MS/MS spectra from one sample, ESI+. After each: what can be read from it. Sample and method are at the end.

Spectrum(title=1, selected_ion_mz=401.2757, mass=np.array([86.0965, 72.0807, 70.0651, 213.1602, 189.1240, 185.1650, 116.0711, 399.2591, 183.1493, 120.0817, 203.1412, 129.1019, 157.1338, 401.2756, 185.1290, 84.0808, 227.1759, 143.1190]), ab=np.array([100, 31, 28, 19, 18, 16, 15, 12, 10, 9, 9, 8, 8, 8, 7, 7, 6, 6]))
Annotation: C19H37N4O5+; most likely C19H36N4O5 as [M+H]+. No structure assigned. It comes off at 5.1 min.
Peak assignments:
  70.0651 C4H8N+
  72.0807 C4H10N+
  84.0808 C5H10N+
  86.0965 C5H12N+
  116.0711 C5H10NO2+
  120.0817 C8H10N+
  129.1019 C6H13N2O+
  143.1190 C7H15N2O+
  157.1338 C8H17N2O+
  183.1493 C10H19N2O+
  185.1290 C9H17N2O2+
  185.1650 C10H21N2O+
  189.1240 C8H17N2O3+
  213.1602 C11H21N2O2+
  227.1759 C12H23N2O2+
  401.2756 precursor

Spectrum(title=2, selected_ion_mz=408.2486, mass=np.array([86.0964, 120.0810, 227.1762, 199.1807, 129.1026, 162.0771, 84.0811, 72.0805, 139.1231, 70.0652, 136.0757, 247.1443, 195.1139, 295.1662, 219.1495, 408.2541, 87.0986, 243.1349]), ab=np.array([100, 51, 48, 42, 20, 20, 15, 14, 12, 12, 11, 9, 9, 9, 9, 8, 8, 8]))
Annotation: Likely Leu-Leu-Tyr, CC(C)CC(N)C(=O)NC(CC(C)C)C(=O)NC(Cc1ccc(O)cc1)C(=O)O or a close isomer (C21H33N3O5, [M+H]+). It comes off at 5.1 min.
Chance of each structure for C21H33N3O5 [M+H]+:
  Leu-Leu-Tyr, CC(C)CC(N)C(=O)NC(CC(C)C)C(=O)NC(Cc1ccc(O)cc1)C(=O)O, p=0.07
  Leu-Ile-Tyr, CCC(C)C(NC(=O)C(N)CC(C)C)C(=O)NC(Cc1ccc(O)cc1)C(=O)O, p=0.05
  Ile-Leu-Tyr, CCC(C)C(N)C(=O)NC(CC(C)C)C(=O)NC(Cc1ccc(O)cc1)C(=O)O, p=0.03
  something else, p=0.85
Peak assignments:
  70.0652 C4H8N+
  72.0805 C4H10N+
  84.0811 C5H10N+
  86.0964 C5H12N+
  120.0810 C8H10N+
  129.1026 C6H13N2O+
  136.0757 C8H10NO+
  139.1231 C8H15N2+
  162.0771 C6H12NO4+
  195.1139 C10H15N2O2+
  199.1807 C11H23N2O+
  219.1495 C13H19N2O+
  227.1762 C12H23N2O2+
  243.1349 C11H19N2O4+
  247.1443 C14H19N2O2+
  295.1662 C15H23N2O4+
  408.2541 precursor

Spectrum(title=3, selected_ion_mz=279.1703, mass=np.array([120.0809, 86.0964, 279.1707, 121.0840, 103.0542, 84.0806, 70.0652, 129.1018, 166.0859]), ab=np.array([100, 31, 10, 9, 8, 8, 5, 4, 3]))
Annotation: Tentatively H-Leu-Phe-OH, CC(C)CC(N)C(=O)NC(Cc1ccccc1)C(=O)O or a related isomer (C15H22N2O3, [M+H]+). Likely class: Carboxylic acids and derivatives. It comes off at 5.2 min.
Chance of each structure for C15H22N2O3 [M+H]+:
  H-Leu-Phe-OH, CC(C)CC(N)C(=O)NC(Cc1ccccc1)C(=O)O, p=0.31
  Phenylalanylisoleucine, CCC(C)C(NC(=O)C(N)Cc1ccccc1)C(=O)O, p=0.11
  H-Ile-Phe, CCC(C)C(N)C(=O)NC(Cc1ccccc1)C(=O)O, p=0.08
  H-Phe-Leu-OH, CC(C)CC(NC(=O)C(N)Cc1ccccc1)C(=O)O, p=0.03
  something else, p=0.47
Peak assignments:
  70.0652 C4H8N+
  84.0806 C5H10N+
  86.0964 C5H12N+
  103.0542 C8H7+
  120.0809 C8H10N+
  129.1018 C6H13N2O+
  279.1707 precursor

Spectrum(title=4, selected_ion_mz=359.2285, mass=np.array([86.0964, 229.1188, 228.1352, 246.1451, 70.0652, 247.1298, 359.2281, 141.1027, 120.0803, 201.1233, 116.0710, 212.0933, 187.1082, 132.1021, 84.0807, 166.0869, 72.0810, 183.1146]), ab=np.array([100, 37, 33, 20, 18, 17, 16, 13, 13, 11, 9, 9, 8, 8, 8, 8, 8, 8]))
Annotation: Tentatively Leu-Asn-Ile, CCC(C)C(NC(=O)C(CC(N)=O)NC(=O)C(N)CC(C)C)C(=O)O or a related isomer (C16H30N4O5, [M+H]+). It comes off at 5.2 min.
Chance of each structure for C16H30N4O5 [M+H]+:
  Leu-Asn-Ile, CCC(C)C(NC(=O)C(CC(N)=O)NC(=O)C(N)CC(C)C)C(=O)O, p=0.17
  Ile-Asn-Ile, CCC(C)C(N)C(=O)NC(CC(N)=O)C(=O)NC(C(=O)O)C(C)CC, p=0.12
  Ile-Asn-Leu, CCC(C)C(N)C(=O)NC(CC(N)=O)C(=O)NC(CC(C)C)C(=O)O, p=0.07
  Leu-Asn-Leu, CC(C)CC(N)C(=O)NC(CC(N)=O)C(=O)NC(CC(C)C)C(=O)O, p=0.06
  something else, p=0.58
Peak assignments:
  70.0652 C4H8N+
  72.0810 C4H10N+
  84.0807 C5H10N+
  86.0964 C5H12N+
  116.0710 C5H10NO2+
  120.0803 C8H10N+
  132.1021 C6H14NO2+
  141.1027 C7H13N2O+
  166.0869 C9H12NO2+
  187.1082 C8H15N2O3+
  201.1233 C9H17N2O3+
  212.0933 C10H14NO4+
  228.1352 C10H18N3O3+
  229.1188 C10H17N2O4+
  246.1451 C10H20N3O4+
  247.1298 C10H19N2O5+
  359.2281 precursor

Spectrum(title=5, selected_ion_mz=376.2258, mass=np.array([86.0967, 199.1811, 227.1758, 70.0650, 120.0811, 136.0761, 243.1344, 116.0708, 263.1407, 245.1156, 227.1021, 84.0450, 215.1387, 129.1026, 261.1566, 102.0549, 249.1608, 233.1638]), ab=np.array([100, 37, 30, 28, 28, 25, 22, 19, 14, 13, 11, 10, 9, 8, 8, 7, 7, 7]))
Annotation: Tentatively Leu-Ile-Met, CCC(C)C(NC(=O)C(N)CC(C)C)C(=O)NC(CCSC)C(=O)O or a related isomer (C17H33N3O4S, [M+H]+). It comes off at 5.2 min.
Peak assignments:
  70.0650 C4H8N+
  84.0450 C4H6NO+
  86.0967 C5H12N+
  102.0549 C4H8NO2+
  116.0708 C5H10NO2+
  120.0811 C8H10N+
  129.1026 C6H13N2O+
  136.0761 C8H10NO+
  199.1811 C11H23N2O+
  215.1387 C10H19N2O3+
  227.1021 C10H15N2O4+
  227.1758 C12H23N2O2+
  233.1638 C14H21N2O+
  243.1344 C11H19N2O4+
  249.1608 C14H21N2O2+
  263.1407 C11H23N2O3S+

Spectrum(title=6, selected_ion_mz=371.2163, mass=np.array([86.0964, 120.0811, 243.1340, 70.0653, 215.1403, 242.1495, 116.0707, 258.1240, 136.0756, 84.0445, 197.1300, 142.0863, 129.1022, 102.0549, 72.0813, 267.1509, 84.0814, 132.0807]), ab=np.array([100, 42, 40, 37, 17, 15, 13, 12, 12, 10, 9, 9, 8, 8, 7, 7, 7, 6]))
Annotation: Ion formula probably C18H31N2O6+. This ion alone may not settle the call. It comes off at 5.2 min.
Peak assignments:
  70.0653 C4H8N+
  72.0813 C4H10N+
  84.0445 C4H6NO+
  84.0814 C5H10N+
  86.0964 C5H12N+
  102.0549 C4H8NO2+
  116.0707 C5H10NO2+
  120.0811 C8H10N+
  129.1022 C6H13N2O+
  132.0807 C9H10N+
  136.0756 C8H10NO+
  142.0863 C7H12NO2+
  197.1300 C10H17N2O2+
  215.1403 C10H19N2O3+
  243.1340 C11H19N2O4+
  258.1240 C16H18O3+•
  267.1509 C17H19N2O+

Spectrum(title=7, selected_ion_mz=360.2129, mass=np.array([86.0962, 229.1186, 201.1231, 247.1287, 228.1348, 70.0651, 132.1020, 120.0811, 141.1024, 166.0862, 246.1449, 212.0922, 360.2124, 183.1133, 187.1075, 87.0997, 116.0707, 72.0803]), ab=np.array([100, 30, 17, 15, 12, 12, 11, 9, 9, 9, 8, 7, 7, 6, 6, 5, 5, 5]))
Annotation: Tentatively Leu-Asp-Ile, CCC(C)C(NC(=O)C(CC(=O)O)NC(=O)C(N)CC(C)C)C(=O)O or a related isomer (C16H29N3O6, [M+H]+). It comes off at 5.3 min.
Chance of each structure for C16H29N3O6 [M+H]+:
  Ile-Asp-Ile, CCC(C)C(N)C(=O)NC(CC(=O)O)C(=O)NC(C(=O)O)C(C)CC, p=0.13
  Leu-Asp-Ile, CCC(C)C(NC(=O)C(CC(=O)O)NC(=O)C(N)CC(C)C)C(=O)O, p=0.08
  Ile-Asp-Leu, CCC(C)C(N)C(=O)NC(CC(=O)O)C(=O)NC(CC(C)C)C(=O)O, p=0.06
  Leu-Asp-Leu, CC(C)CC(N)C(=O)NC(CC(=O)O)C(=O)NC(CC(C)C)C(=O)O, p=0.06
  something else, p=0.67
Peak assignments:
  70.0651 C4H8N+
  72.0803 C4H10N+
  86.0962 C5H12N+
  116.0707 C5H10NO2+
  120.0811 C8H10N+
  132.1020 C6H14NO2+
  141.1024 C7H13N2O+
  166.0862 C9H12NO2+
  183.1133 C9H15N2O2+
  187.1075 C8H15N2O3+
  201.1231 C9H17N2O3+
  212.0922 C10H14NO4+
  228.1348 C10H18N3O3+
  229.1186 C10H17N2O4+
  246.1449 C10H20N3O4+
  247.1287 C10H19N2O5+
  360.2124 precursor

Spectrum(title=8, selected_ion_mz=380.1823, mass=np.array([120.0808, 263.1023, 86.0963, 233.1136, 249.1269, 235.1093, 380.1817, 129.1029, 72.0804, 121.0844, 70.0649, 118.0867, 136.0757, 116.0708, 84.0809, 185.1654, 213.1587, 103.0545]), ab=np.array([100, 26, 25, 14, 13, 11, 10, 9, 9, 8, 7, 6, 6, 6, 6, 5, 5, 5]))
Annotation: Tentatively Phe-Asp-Val, CC(C)C(NC(=O)C(CC(=O)O)NC(=O)C(N)Cc1ccccc1)C(=O)O or a related isomer (C18H25N3O6, [M+H]+). It comes off at 5.3 min.
Chance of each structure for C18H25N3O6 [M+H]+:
  Phe-Asp-Val, CC(C)C(NC(=O)C(CC(=O)O)NC(=O)C(N)Cc1ccccc1)C(=O)O, p=0.67
  something else, p=0.33
Peak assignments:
  70.0649 C4H8N+
  72.0804 C4H10N+
  84.0809 C5H10N+
  86.0963 C5H12N+
  103.0545 C8H7+
  116.0708 C5H10NO2+
  118.0867 C5H12NO2+
  120.0808 C8H10N+
  129.1029 C6H13N2O+
  136.0757 C8H10NO+
  185.1654 C10H21N2O+
  213.1587 C11H21N2O2+
  233.1136 C9H17N2O5+
  235.1093 C12H15N2O3+
  249.1269 C16H15N3+•
  263.1023 C13H15N2O4+
  380.1817 precursor

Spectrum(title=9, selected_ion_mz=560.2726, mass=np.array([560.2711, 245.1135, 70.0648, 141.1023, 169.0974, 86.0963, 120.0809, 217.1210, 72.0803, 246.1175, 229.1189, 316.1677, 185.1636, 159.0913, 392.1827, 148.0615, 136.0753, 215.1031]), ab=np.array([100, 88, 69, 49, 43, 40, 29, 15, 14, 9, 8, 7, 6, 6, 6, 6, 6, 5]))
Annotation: Likely CC(N)C(=O)N1CCCC1C(=O)NC(Cc1ccccc1)C(=O)N1CCCC1C(=O)NC(CCC(=O)O)C(=O)O or a close isomer (C27H37N5O8, [M+H]+). Likely class: Polypeptides. It comes off at 5.3 min.
Chance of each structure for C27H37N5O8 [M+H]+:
  CC(N)C(=O)N1CCCC1C(=O)NC(Cc1ccccc1)C(=O)N1CCCC1C(=O)NC(CCC(=O)O)C(=O)O, p=0.75
  something else, p=0.25
Peak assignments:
  70.0648 C4H8N+
  72.0803 C4H10N+
  86.0963 C5H12N+
  120.0809 C8H10N+
  136.0753 C8H10NO+
  141.1023 C7H13N2O+
  159.0913 C10H11N2+
  169.0974 C8H13N2O2+
  215.1031 C9H15N2O4+
  229.1189 C10H17N2O4+
  245.1135 C10H17N2O5+
  392.1827 C19H26N3O6+
  560.2711 precursor

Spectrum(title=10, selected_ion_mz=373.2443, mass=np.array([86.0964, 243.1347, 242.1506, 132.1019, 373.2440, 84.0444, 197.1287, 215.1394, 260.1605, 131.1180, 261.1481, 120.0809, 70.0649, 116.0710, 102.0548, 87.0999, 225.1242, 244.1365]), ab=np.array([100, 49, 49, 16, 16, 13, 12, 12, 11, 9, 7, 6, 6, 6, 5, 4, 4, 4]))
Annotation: Tentatively Gln-Leu-Ile, CCC(C)C(NC(=O)C(CC(C)C)NC(=O)C(N)CCC(N)=O)C(=O)O or a related isomer (C17H32N4O5, [M+H]+). It comes off at 5.4 min.
Peak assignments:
  70.0649 C4H8N+
  84.0444 C4H6NO+
  86.0964 C5H12N+
  102.0548 C4H8NO2+
  116.0710 C5H10NO2+
  120.0809 C8H10N+
  131.1180 C6H15N2O+
  132.1019 C6H14NO2+
  197.1287 C10H17N2O2+
  215.1394 C10H19N2O3+
  225.1242 C11H17N2O3+
  242.1506 C11H20N3O3+
  243.1347 C11H19N2O4+
  260.1605 C11H22N3O4+
  373.2440 precursor

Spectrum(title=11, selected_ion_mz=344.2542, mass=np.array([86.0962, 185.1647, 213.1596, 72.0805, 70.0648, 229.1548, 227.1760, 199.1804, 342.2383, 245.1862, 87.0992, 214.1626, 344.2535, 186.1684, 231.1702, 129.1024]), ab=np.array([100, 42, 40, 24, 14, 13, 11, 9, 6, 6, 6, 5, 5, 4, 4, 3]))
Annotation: Tentatively Val-Leu-Ile, CCC(C)C(NC(=O)C(CC(C)C)NC(=O)C(N)C(C)C)C(=O)O or a related isomer (C17H33N3O4, [M+H]+). It comes off at 5.4 min.
Chance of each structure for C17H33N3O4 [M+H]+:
  Val-Ile-Ile, CCC(C)C(NC(=O)C(NC(=O)C(N)C(C)C)C(C)CC)C(=O)O, p=0.06
  Val-Ile-Leu, CCC(C)C(NC(=O)C(N)C(C)C)C(=O)NC(CC(C)C)C(=O)O, p=0.04
  Val-Leu-Ile, CCC(C)C(NC(=O)C(CC(C)C)NC(=O)C(N)C(C)C)C(=O)O, p=0.03
  something else, p=0.87
Peak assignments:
  70.0648 C4H8N+
  72.0805 C4H10N+
  86.0962 C5H12N+
  185.1647 C10H21N2O+
  199.1804 C11H23N2O+
  213.1596 C11H21N2O2+
  227.1760 C12H23N2O2+
  229.1548 C11H21N2O3+
  231.1702 C11H23N2O3+
  245.1862 C12H25N2O3+ loss of C5H9NO
  344.2535 precursor

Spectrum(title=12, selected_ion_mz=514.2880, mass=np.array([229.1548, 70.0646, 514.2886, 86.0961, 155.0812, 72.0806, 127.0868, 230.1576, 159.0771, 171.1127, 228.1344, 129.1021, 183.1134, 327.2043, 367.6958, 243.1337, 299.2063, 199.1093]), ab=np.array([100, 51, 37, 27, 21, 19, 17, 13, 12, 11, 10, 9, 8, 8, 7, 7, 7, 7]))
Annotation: C23H40N5O8+; most likely C23H39N5O8 as [M+H]+. No structure assigned. It comes off at 5.5 min.
Peak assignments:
  70.0646 C4H8N+
  72.0806 C4H10N+
  86.0961 C5H12N+
  127.0868 C6H11N2O+
  129.1021 C6H13N2O+
  155.0812 C7H11N2O2+
  159.0771 C6H11N2O3+
  171.1127 C8H15N2O2+
  183.1134 C9H15N2O2+
  199.1093 C9H15N2O3+
  228.1344 C10H18N3O3+
  229.1548 C11H21N2O3+
  243.1337 C11H19N2O4+
  299.2063 C14H27N4O3+
  514.2886 precursor

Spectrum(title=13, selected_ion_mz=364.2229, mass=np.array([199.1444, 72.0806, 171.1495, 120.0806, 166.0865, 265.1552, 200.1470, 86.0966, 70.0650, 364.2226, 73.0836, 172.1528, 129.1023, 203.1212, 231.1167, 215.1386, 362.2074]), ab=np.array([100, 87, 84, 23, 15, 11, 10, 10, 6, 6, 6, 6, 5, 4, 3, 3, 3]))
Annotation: Likely Val-Val-Phe, CC(C)C(N)C(=O)NC(C(=O)NC(Cc1ccccc1)C(=O)O)C(C)C or a close isomer (C19H29N3O4, [M+H]+). Likely class: Polypeptides. It comes off at 5.5 min.
Chance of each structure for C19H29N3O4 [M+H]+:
  Val-Val-Phe, CC(C)C(N)C(=O)NC(C(=O)NC(Cc1ccccc1)C(=O)O)C(C)C, p=0.74
  something else, p=0.26
Peak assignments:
  70.0650 C4H8N+
  72.0806 C4H10N+
  86.0966 C5H12N+
  120.0806 C8H10N+
  129.1023 C6H13N2O+
  166.0865 C9H12NO2+
  171.1495 C9H19N2O+
  199.1444 C10H19N2O2+
  265.1552 C14H21N2O3+ loss of C5H9NO
  364.2226 precursor

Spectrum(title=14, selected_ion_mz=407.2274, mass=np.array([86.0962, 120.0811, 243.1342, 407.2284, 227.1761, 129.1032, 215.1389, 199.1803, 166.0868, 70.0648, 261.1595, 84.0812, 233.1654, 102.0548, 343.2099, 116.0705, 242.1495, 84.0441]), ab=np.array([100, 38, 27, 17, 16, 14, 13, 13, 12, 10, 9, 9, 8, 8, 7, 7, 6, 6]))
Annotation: Tentatively Leu-Gln-Phe, CC(C)CC(N)C(=O)NC(CCC(N)=O)C(=O)NC(Cc1ccccc1)C(=O)O or a related isomer (C20H30N4O5, [M+H]+). It comes off at 5.6 min.
Chance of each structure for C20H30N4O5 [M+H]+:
  Ile-Gln-Phe, CCC(C)C(N)C(=O)NC(CCC(N)=O)C(=O)NC(Cc1ccccc1)C(=O)O, p=0.30
  Leu-Gln-Phe, CC(C)CC(N)C(=O)NC(CCC(N)=O)C(=O)NC(Cc1ccccc1)C(=O)O, p=0.11
  something else, p=0.59
Peak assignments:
  70.0648 C4H8N+
  84.0441 C4H6NO+
  84.0812 C5H10N+
  86.0962 C5H12N+
  102.0548 C4H8NO2+
  116.0705 C5H10NO2+
  120.0811 C8H10N+
  129.1032 C6H13N2O+
  166.0868 C9H12NO2+
  199.1803 C11H23N2O+
  215.1389 C10H19N2O3+
  227.1761 C12H23N2O2+
  233.1654 C14H21N2O+
  242.1495 C11H20N3O3+
  243.1342 C11H19N2O4+
  261.1595 C15H21N2O2+
  407.2284 precursor

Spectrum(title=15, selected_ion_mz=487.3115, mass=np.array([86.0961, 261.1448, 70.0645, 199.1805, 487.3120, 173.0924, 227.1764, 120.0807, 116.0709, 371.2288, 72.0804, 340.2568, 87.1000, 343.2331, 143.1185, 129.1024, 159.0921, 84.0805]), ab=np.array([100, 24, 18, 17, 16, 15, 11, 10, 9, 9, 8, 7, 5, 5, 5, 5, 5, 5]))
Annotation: Ion formula probably C23H43N4O7+. This spectrum alone may not be enough to confirm it. It comes off at 5.6 min.
Peak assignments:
  70.0645 C4H8N+
  72.0804 C4H10N+
  84.0805 C5H10N+
  86.0961 C5H12N+
  116.0709 C5H10NO2+
  120.0807 C8H10N+
  129.1024 C6H13N2O+
  143.1185 C7H15N2O+
  159.0921 C10H11N2+
  173.0924 C7H13N2O3+
  199.1805 C11H23N2O+
  227.1764 C12H23N2O2+
  261.1448 C11H21N2O5+
  343.2331 C16H31N4O4+
  371.2288 C17H31N4O5+
  487.3120 precursor

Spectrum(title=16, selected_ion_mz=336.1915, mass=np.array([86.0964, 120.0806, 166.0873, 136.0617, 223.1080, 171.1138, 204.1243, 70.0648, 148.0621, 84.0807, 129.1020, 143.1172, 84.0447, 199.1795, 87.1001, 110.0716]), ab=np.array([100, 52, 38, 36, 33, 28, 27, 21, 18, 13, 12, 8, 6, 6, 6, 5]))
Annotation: Tentatively Leu-Gly-Phe, CC(C)CC(N)C(=O)NCC(=O)NC(Cc1ccccc1)C(=O)O or a related isomer (C17H25N3O4, [M+H]+). It comes off at 5.6 min.
Chance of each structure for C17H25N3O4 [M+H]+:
  Gly-Leu-Phe, CC(C)CC(NC(=O)CN)C(=O)NC(Cc1ccccc1)C(=O)O, p=0.13
  Ile-Gly-Phe, CCC(C)C(N)C(=O)NCC(=O)NC(Cc1ccccc1)C(=O)O, p=0.09
  Leu-Gly-Phe, CC(C)CC(N)C(=O)NCC(=O)NC(Cc1ccccc1)C(=O)O, p=0.08
  something else, p=0.70
Peak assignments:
  70.0648 C4H8N+
  84.0447 C4H6NO+
  84.0807 C5H10N+
  86.0964 C5H12N+
  110.0716 C5H8N3+
  120.0806 C8H10N+
  129.1020 C6H13N2O+
  143.1172 C7H15N2O+
  148.0621 C8H8N2O+•
  166.0873 C9H12NO2+
  171.1138 C8H15N2O2+
  199.1795 C11H23N2O+
  204.1243 C9H18NO4+
  223.1080 C11H15N2O3+

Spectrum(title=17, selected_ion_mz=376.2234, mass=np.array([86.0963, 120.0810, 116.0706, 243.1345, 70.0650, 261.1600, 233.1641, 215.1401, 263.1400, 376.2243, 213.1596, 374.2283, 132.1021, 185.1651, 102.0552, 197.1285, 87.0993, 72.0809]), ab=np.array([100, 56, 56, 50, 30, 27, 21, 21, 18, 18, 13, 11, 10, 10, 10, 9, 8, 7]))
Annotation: Tentatively Leu-Phe-Pro, CC(C)CC(N)C(=O)NC(Cc1ccccc1)C(=O)N1CCCC1C(=O)O or a related isomer (C20H29N3O4, [M+H]+). It comes off at 5.6 min.
Chance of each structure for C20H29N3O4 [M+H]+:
  Leu-Phe-Pro, CC(C)CC(N)C(=O)NC(Cc1ccccc1)C(=O)N1CCCC1C(=O)O, p=0.25
  Ile-Phe-Pro, CCC(C)C(N)C(=O)NC(Cc1ccccc1)C(=O)N1CCCC1C(=O)O, p=0.09
  Phe-Leu-Pro, CC(C)CC(NC(=O)C(N)Cc1ccccc1)C(=O)N1CCCC1C(=O)O, p=0.04
  Phe-Ile-Pro, CCC(C)C(NC(=O)C(N)Cc1ccccc1)C(=O)N1CCCC1C(=O)O, p=0.04
  something else, p=0.58
Peak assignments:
  70.0650 C4H8N+
  72.0809 C4H10N+
  86.0963 C5H12N+
  102.0552 C4H8NO2+
  116.0706 C5H10NO2+
  120.0810 C8H10N+
  132.1021 C6H14NO2+
  185.1651 C10H21N2O+
  197.1285 C10H17N2O2+
  213.1596 C11H21N2O2+
  215.1401 C10H19N2O3+
  233.1641 C14H21N2O+
  243.1345 C11H19N2O4+
  261.1600 C15H21N2O2+
  263.1400 C14H19N2O3+
  376.2243 precursor

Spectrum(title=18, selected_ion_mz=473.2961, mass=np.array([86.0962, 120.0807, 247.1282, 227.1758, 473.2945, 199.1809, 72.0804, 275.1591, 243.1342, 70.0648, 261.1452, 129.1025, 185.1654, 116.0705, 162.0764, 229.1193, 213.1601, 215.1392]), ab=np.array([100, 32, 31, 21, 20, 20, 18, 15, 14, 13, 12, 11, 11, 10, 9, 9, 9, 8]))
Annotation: C22H41N4O7+; most likely C22H40N4O7 as [M+H]+. No structure assigned. It comes off at 5.7 min.
Peak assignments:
  70.0648 C4H8N+
  72.0804 C4H10N+
  86.0962 C5H12N+
  116.0705 C5H10NO2+
  120.0807 C8H10N+
  129.1025 C6H13N2O+
  162.0764 C6H12NO4+
  185.1654 C10H21N2O+
  199.1809 C11H23N2O+
  213.1601 C11H21N2O2+
  215.1392 C10H19N2O3+
  227.1758 C12H23N2O2+
  229.1193 C10H17N2O4+
  243.1342 C11H19N2O4+
  247.1282 C10H19N2O5+
  261.1452 C11H21N2O5+
  275.1591 C12H23N2O5+
  473.2945 precursor

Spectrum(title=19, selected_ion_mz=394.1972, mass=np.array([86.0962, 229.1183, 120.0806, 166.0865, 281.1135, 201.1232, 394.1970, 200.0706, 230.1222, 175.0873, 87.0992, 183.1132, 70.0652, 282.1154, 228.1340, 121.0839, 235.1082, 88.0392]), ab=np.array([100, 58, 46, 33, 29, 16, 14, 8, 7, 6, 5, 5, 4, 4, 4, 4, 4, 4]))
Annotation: C19H28N3O6+; most likely C19H27N3O6 as [M+H]+. No structure assigned. It comes off at 5.7 min.
Chance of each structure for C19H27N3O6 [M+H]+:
  Ile-Asp-Phe, CCC(C)C(N)C(=O)NC(CC(=O)O)C(=O)NC(Cc1ccccc1)C(=O)O, p=0.30
  Leu-Asp-Phe, CC(C)CC(N)C(=O)NC(CC(=O)O)C(=O)NC(Cc1ccccc1)C(=O)O, p=0.12
  something else, p=0.58
Peak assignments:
  70.0652 C4H8N+
  86.0962 C5H12N+
  120.0806 C8H10N+
  166.0865 C9H12NO2+
  175.0873 C10H11N2O+
  183.1132 C9H15N2O2+
  200.0706 C12H10NO2+
  201.1232 C9H17N2O3+
  228.1340 C10H18N3O3+
  229.1183 C10H17N2O4+
  281.1135 C13H17N2O5+
  394.1970 precursor

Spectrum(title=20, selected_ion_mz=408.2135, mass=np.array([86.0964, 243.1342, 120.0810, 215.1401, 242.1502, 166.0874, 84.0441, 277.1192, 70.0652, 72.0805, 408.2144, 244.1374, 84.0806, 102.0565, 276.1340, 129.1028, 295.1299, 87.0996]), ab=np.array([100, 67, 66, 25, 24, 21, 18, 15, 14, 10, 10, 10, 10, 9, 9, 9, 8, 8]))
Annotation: Tentatively Ile-Glu-Phe, CCC(C)C(N)C(=O)NC(CCC(=O)O)C(=O)NC(Cc1ccccc1)C(=O)O or a related isomer (C20H29N3O6, [M+H]+). It comes off at 5.8 min.
Chance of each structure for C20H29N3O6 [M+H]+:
  Ile-Glu-Phe, CCC(C)C(N)C(=O)NC(CCC(=O)O)C(=O)NC(Cc1ccccc1)C(=O)O, p=0.34
  Leu-Glu-Phe, CC(C)CC(N)C(=O)NC(CCC(=O)O)C(=O)NC(Cc1ccccc1)C(=O)O, p=0.09
  Glu-Ile-Phe, CCC(C)C(NC(=O)C(N)CCC(=O)O)C(=O)NC(Cc1ccccc1)C(=O)O, p=0.04
  something else, p=0.53
Peak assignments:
  70.0652 C4H8N+
  72.0805 C4H10N+
  84.0441 C4H6NO+
  84.0806 C5H10N+
  86.0964 C5H12N+
  120.0810 C8H10N+
  129.1028 C6H13N2O+
  166.0874 C9H12NO2+
  215.1401 C10H19N2O3+
  242.1502 C11H20N3O3+
  243.1342 C11H19N2O4+
  276.1340 C14H18N3O3+
  277.1192 C14H17N2O4+
  295.1299 C14H19N2O5+
  408.2144 precursor

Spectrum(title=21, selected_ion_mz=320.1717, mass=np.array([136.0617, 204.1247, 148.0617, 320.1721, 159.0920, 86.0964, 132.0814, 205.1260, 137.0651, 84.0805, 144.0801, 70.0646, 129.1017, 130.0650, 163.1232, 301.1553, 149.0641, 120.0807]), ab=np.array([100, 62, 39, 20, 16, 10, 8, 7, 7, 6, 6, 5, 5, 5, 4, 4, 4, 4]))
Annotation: C15H22N5O3+; most likely C15H21N5O3 as [M+H]+. No structure assigned. It comes off at 5.8 min.
Chance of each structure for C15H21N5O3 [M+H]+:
  CC(C)=CCNc1ncnc2c1ncn2C1CC(O)C(CO)O1, p=0.30
  5  -Deoxy-deoxyzeatin riboside, CC(C)=CCNc1ncnc2c1ncn2C1OC(C)C(O)C1O, p=0.04
  something else, p=0.66
Peak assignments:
  70.0646 C4H8N+
  84.0805 C5H10N+
  86.0964 C5H12N+
  129.1017 C6H13N2O+
  130.0650 C9H8N+
  132.0814 C9H10N+
  136.0617 C5H6N5+
  144.0801 C10H10N+
  148.0617 C6H6N5+
  159.0920 C10H11N2+
  163.1232 C10H15N2+
  204.1247 C10H14N5+
  320.1721 precursor

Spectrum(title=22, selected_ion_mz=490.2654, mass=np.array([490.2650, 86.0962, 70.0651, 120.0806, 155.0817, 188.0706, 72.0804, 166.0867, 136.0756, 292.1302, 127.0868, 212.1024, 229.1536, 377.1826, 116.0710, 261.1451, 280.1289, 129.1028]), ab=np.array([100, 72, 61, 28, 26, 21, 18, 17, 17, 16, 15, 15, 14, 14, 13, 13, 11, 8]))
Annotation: Ion formula probably C24H36N5O6+. It comes off at 5.8 min.
Peak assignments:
  70.0651 C4H8N+
  72.0804 C4H10N+
  86.0962 C5H12N+
  116.0710 C5H10NO2+
  120.0806 C8H10N+
  127.0868 C6H11N2O+
  129.1028 C6H13N2O+
  136.0756 C8H10NO+
  155.0817 C7H11N2O2+
  166.0867 C9H12NO2+
  188.0706 C11H10NO2+
  212.1024 C9H14N3O3+
  261.1451 C11H21N2O5+
  280.1289 C13H18N3O4+
  292.1302 C14H18N3O4+
  377.1826 C18H25N4O5+
  490.2650 precursor

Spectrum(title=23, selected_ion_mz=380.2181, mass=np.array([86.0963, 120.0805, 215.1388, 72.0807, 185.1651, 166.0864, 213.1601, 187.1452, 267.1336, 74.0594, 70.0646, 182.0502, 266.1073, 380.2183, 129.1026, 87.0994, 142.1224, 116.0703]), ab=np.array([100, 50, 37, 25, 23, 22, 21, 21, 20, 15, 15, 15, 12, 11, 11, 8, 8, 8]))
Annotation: Tentatively Thr-Ile-Phe, CCC(C)C(NC(=O)C(N)C(C)O)C(=O)NC(Cc1ccccc1)C(=O)O or a related isomer (C19H29N3O5, [M+H]+). Likely class: Polypeptides. It comes off at 5.8 min.
Chance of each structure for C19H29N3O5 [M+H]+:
  Ile-Thr-Phe, CCC(C)C(N)C(=O)NC(C(=O)NC(Cc1ccccc1)C(=O)O)C(C)O, p=0.30
  Leu-Thr-Phe, CC(C)CC(N)C(=O)NC(C(=O)NC(Cc1ccccc1)C(=O)O)C(C)O, p=0.08
  Thr-Ile-Phe, CCC(C)C(NC(=O)C(N)C(C)O)C(=O)NC(Cc1ccccc1)C(=O)O, p=0.03
  something else, p=0.59
Peak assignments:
  70.0646 C4H8N+
  72.0807 C4H10N+
  74.0594 C3H8NO+
  86.0963 C5H12N+
  116.0703 C5H10NO2+
  120.0805 C8H10N+
  129.1026 C6H13N2O+
  142.1224 C8H16NO+
  166.0864 C9H12NO2+
  185.1651 C10H21N2O+
  187.1452 C9H19N2O2+
  213.1601 C11H21N2O2+
  215.1388 C10H19N2O3+
  267.1336 C13H19N2O4+
  380.2183 precursor

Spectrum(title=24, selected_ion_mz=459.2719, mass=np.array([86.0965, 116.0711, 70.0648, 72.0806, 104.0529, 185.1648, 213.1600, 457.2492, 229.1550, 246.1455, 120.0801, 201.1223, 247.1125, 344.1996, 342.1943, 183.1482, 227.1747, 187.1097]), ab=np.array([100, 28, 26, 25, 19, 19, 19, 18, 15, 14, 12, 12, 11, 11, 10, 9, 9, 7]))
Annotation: Small ions: 116.0711 C5H10NO2+, 86.0965 C5H12N+, 72.0806 C4H10N+, 70.0648 C4H8N+. It comes off at 5.9 min.

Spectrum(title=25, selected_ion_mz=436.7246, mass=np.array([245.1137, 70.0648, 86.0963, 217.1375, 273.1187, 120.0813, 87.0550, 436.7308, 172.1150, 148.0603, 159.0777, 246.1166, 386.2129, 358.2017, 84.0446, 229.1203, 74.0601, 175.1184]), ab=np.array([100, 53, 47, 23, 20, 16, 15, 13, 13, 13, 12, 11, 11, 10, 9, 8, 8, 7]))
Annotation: Small ions: 120.0813 C8H10N+, 87.0550 C3H7N2O+, 86.0963 C5H12N+, 84.0446 C4H6NO+, 74.0601 C3H8NO+, 70.0648 C4H8N+. It comes off at 5.9 min.

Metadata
Organism: Vibrio coralliilyticus
Acquired on: impact II
Sample metadata: extract: fresh (wet) material; material: bacterial culture from coral isolate
Keywords: microbeMAAST, Burkholderia, Virbrio
